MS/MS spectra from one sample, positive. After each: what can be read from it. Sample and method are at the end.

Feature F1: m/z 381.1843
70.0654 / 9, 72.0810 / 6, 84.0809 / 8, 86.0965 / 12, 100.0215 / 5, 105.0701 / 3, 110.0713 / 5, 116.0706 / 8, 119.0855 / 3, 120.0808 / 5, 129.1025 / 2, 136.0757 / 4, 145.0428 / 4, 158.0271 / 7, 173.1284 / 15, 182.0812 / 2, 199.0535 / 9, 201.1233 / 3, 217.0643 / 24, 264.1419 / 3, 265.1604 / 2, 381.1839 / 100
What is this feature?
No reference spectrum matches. Formula candidates: C19H29N2O4S+, score 0.28. Fragments with one fitting formula: 129.1025 C6H13N2O+, 120.0808 C8H10N+, 119.0855 C9H11+, 116.0706 C5H10NO2+, 105.0701 C8H9+, 86.0965 C5H12N+, 84.0809 C5H10N+, 72.0810 C4H10N+, 70.0654 C4H8N+. Retention time: 111 s.

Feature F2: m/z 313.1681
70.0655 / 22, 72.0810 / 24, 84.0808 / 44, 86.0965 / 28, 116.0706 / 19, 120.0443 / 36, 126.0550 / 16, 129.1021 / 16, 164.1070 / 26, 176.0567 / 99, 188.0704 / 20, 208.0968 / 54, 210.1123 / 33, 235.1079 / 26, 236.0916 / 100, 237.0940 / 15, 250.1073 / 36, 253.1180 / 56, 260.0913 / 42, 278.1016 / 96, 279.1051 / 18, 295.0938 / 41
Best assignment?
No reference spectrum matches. No formula scored well. Fragments with one fitting formula: 116.0706 C5H10NO2+, 86.0965 C5H12N+, 84.0808 C5H10N+, 72.0810 C4H10N+, 70.0655 C4H8N+. Retention time: 112 s.

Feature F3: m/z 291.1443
61.0110 / 2, 62.0605 / 2, 70.0654 / 100 <C4H8N+>, 71.0687 / 4, 72.0811 / 4 <C4H10N+>, 81.0702 / 2, 84.0809 / 22 <C5H10N+>, 86.0965 / 6 <C5H12N+>, 98.0964 / 10 <C6H12N+>, 110.0714 / 2, 112.0869 / 52 <C5H10N3+>, 113.0901 / 3, 116.0707 / 3, 118.0862 / 4, 120.0807 / 3, 129.1022 / 1, 132.0841 / 53, 133.0877 / 3, 195.1374 / 2, 256.1905 / 2, 274.2007 / 9, 291.1431 / 12 <precursor>
Annotation?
Tentative composition C14H19N4O3+. The call may need more than this one scan. Retention time: 112 s.
Ranked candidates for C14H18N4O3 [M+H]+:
  0.11 N=C(N)NCC(O)CC(=O)NC(=O)C=Cc1ccccc1 (in silico)
  0.89 none of these

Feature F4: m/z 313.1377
70.0655 / 32 <C4H8N+>, 72.0811 / 27 <C4H10N+>, 84.0809 / 53 <C5H10N+>, 86.0965 / 31 <C5H12N+>, 116.0706 / 19 <C5H10NO2+>, 120.0444 / 34 <C7H6NO+>, 120.0808 / 19 <C8H10N+>, 129.1021 / 18 <C6H13N2O+>, 146.0598 / 20 <C9H8NO+>, 164.1070 / 22 <C10H14NO+>, 176.0566 / 100, 188.0704 / 27 <C11H10NO2+>, 208.0966 / 48 <C11H14NO3+>, 210.1124 / 39 <C11H16NO3+>, 235.1076 / 26 <C12H15N2O3+ loss of C2H6O3>, 236.0915 / 96 <C12H14NO4+ loss of C2H7NO2>, 250.1073 / 29 <C13H16NO4+ loss of CH5NO2>, 253.1177 / 53 <C12H17N2O4+ loss of C2H4O2>, 260.0916 / 36 <C14H14NO4+ loss of 2 H2O + NH3>, 278.1014 / 88 <C14H16NO5+ loss of H2O + NH3>, 279.1055 / 17, 295.0931 / 42
Which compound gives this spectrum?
Tentative composition C14H21N2O6+. Retention time: 112 s.

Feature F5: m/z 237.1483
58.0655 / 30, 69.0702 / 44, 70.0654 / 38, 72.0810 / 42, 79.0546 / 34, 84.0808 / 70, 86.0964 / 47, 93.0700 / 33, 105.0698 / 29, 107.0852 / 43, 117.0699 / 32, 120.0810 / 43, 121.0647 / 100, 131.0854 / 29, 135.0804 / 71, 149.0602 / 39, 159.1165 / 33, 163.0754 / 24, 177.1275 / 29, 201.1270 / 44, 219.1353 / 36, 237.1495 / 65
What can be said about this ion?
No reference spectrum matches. No formula scored well. Mass differences fit 2 H2O to 201.1270, C2H4O2 to 177.1275. Fragments with one fitting formula: 159.1165 C12H15+, 131.0854 C10H11+, 117.0699 C9H9+, 107.0852 C8H11+, 105.0698 C8H9+, 93.0700 C7H9+, 86.0964 C5H12N+, 84.0808 C5H10N+, 79.0546 C6H7+, 72.0810 C4H10N+, 70.0654 C4H8N+, 69.0702 C5H9+, 58.0655 C3H8N+. Retention time: 112 s.

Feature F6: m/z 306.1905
69.0702 / 15 <C5H9+>, 70.0654 / 100 <C4H8N+>, 72.0447 / 17 <C3H6NO+>, 72.0810 / 41 <C4H10N+>, 74.0602 / 21 <C3H8NO+>, 84.0809 / 88 <C5H10N+>, 86.0965 / 85 <C5H12N+>, 110.0714 / 20, 114.0914 / 15 <C6H12NO+>, 116.0705 / 52 <C5H10NO2+>, 118.0497 / 41 <C4H8NO3+>, 120.0807 / 31 <C8H10N+>, 129.1021 / 18, 130.0863 / 18 <C6H12NO2+>, 132.0652 / 23 <C5H10NO3+>, 136.0756 / 17 <C8H10NO+>, 188.0703 / 50, 205.0970 / 25, 210.1489 / 25 <C12H20NO2+ loss of C2H8O4>, 228.1595 / 54 <C12H22NO3+ loss of C2H6O3>, 246.1697 / 52 <C12H24NO4+ loss of C2H4O2>, 306.1913 / 90 <precursor>
What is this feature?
Likely formula C14H27NO6 ([M+H]+, ion C14H28NO6+). Retention time: 112 s.

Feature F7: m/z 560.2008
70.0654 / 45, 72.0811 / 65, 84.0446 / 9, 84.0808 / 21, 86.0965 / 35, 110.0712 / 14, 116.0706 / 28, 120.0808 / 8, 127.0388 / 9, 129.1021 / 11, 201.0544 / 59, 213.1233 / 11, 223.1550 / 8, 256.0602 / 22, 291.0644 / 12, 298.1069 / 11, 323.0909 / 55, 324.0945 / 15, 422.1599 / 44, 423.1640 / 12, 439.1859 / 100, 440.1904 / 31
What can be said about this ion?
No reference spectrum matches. No formula scored well. Fragments with one fitting formula: 120.0808 C8H10N+, 116.0706 C5H10NO2+, 86.0965 C5H12N+, 84.0808 C5H10N+, 84.0446 C4H6NO+, 72.0811 C4H10N+, 70.0654 C4H8N+. Retention time: 113 s.

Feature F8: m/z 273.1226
70.0654 / 25 <C4H8N+>, 72.0810 / 24 <C4H10N+>, 84.0808 / 25 <C5H10N+>, 86.0965 / 22 <C5H12N+>, 91.0543 / 9 <C7H7+>, 105.0698 / 11 <C8H9+>, 129.1021 / 9, 133.0649 / 8 <C9H9O+>, 140.0465 / 16 <C7H8O3+•>, 151.0755 / 10 <C9H11O2+>, 155.0702 / 12 <C8H11O3+>, 179.0701 / 10 <C10H11O3+ loss of C5H6N2>, 184.0366 / 9, 197.0808 / 10, 199.0594 / 12, 210.0764 / 9, 210.1485 / 12, 228.1592 / 19, 237.1017 / 10 <C15H13N2O+ loss of 2 H2O>, 255.1122 / 13 <C15H15N2O2+ loss of H2O>, 257.0846 / 8, 273.1228 / 100 <precursor>
What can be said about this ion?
Likely formula C15H16N2O3 ([M+H]+, ion C15H17N2O3+). This scan alone may not settle the call. Retention time: 113 s.
Ranked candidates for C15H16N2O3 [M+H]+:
  0.10 4-(9H-Pyrido[3,4-b]indol-1-yl)-1,2,4-butanetriol, OCC(O)CC(O)c1nccc2c1[nH]c1ccccc12
  0.04 OCC(O)C(O)Cc1nccc2c1[nH]c1ccccc12 (in silico)
  0.86 none of these

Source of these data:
Source: Mus musculus
MS platform: Q Exactive
Study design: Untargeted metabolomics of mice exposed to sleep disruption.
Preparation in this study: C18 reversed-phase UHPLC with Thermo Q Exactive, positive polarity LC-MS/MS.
Strain: C57BL/6N
Method: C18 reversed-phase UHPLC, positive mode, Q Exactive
Treatment: sleep disruption (group not specified)
Title: ONR MouseStudy
